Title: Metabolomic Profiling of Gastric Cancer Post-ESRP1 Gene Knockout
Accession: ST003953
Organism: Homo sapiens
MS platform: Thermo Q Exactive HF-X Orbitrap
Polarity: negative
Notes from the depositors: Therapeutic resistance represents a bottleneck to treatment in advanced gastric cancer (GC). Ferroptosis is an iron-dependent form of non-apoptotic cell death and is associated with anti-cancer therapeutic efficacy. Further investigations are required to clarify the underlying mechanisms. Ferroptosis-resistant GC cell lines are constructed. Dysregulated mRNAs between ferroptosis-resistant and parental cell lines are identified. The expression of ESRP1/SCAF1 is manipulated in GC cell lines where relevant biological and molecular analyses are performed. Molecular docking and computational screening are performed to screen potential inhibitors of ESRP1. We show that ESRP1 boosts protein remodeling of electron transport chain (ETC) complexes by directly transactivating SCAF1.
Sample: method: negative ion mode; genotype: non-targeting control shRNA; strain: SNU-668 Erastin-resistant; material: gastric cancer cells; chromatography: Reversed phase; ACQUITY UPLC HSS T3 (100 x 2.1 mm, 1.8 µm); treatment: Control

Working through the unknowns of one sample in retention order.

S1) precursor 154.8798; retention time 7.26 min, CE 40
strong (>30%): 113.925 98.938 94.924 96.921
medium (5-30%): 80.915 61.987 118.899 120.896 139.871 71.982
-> Reads as inorganic or metal-containing ion. Estimated probability 0.80. The spectrum may be mixed.

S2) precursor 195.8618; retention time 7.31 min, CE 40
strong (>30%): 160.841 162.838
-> Reads as inorganic or metal-containing ion. Estimated probability 0.80. The spectrum may be mixed.

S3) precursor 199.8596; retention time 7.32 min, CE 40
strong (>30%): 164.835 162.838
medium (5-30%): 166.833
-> Reads as inorganic or metal-containing ion. Estimated probability 0.65. The spectrum may be mixed.
